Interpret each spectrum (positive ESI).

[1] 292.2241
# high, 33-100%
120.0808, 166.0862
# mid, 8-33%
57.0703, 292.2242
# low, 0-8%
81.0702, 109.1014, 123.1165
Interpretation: Low-mass fragments fit 57.0703 C4H9+. No confident formula. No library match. Observed at 5.3 min.

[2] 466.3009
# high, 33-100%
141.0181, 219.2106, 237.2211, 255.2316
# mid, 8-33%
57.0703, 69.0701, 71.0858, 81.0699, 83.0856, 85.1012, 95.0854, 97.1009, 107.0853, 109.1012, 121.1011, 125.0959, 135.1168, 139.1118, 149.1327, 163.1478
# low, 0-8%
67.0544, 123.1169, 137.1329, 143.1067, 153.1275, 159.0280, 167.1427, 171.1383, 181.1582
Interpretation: Ion C22H44NO9+, likely [M+NH4]+ of C22H40O9; structure open. Observed at 5.3 min.
Annotated peaks: 255.2316: C16H31O2+ | 237.2211: C16H29O+ | 219.2106: C16H27+ | 181.1582: C12H21O+ | 171.1383: C10H19O2+ | 167.1427: C11H19O+ | 163.1478: C12H19+ | 153.1275: C10H17O+ | 149.1327: C11H17+ | 141.0181: C6H5O4+ | 139.1118: C9H15O+ | 137.1329: C10H17+ | 135.1168: C10H15+ | 125.0959: C8H13O+ | 123.1169: C9H15+ | 121.1011: C9H13+ | 109.1012: C8H13+ | 107.0853: C8H11+ | 97.1009: C7H13+ | 95.0854: C7H11+ | 85.1012: C6H13+ | 83.0856: C6H11+ | 81.0699: C6H9+ | 71.0858: C5H11+ | 69.0701: C5H9+ | 67.0544: C5H7+ | 57.0703: C4H9+

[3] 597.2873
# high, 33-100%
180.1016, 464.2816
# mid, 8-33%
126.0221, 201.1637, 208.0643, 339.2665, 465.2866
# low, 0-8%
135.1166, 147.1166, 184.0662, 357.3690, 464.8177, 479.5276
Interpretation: Likely Taurochenodeoxycholic acid 3-sulfate, CC(CCC(=O)NCCS(=O)(=O)O)C1CCC2C3C(O)CC4CC(OS(=O)(=O)O)CCC4(C)C3CCC12C or a close isomer (C26H45NO9S2, [M+NH4]+). Observed at 5.3 min.
Annotated peaks: 339.2665: C24H35O+ | 208.0643: C7H14NO4S+ | 201.1637: C15H21+ | 180.1016: C10H14NO2+ | 147.1166: C11H15+ | 135.1166: C10H15+ | 126.0221: C2H8NO3S+
Structure candidates for C26H45NO9S2 [M+NH4]+, most likely first: Taurochenodeoxycholic acid 3-sulfate, CC(CCC(=O)NCCS(=O)(=O)O)C1CCC2C3C(O)CC4CC(OS(=O)(=O)O)CCC4(C)C3CCC12C 0.40 | Taurochenodeoxycholic acid 7-sulfate, CC(CCC(=O)NCCS(=O)(=O)O)C1CCC2C3C(OS(=O)(=O)O)CC4CC(O)CCC4(C)C3CCC12C 0.08 | taurodeoxycholic acid 3-sulfate, CC(CCC(=O)NCCS(=O)(=O)O)C1CCC2C3CCC4CC(OS(=O)(=O)O)CCC4(C)C3CC(O)C12C 0.07 | not listed 0.45

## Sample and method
Organism: Homo sapiens
MS platform: Q Exactive
Method: C18 RP-UHPLC, positive mode, Q Exactive
Material: urine
Dataset: IIN - Seed Urine Data
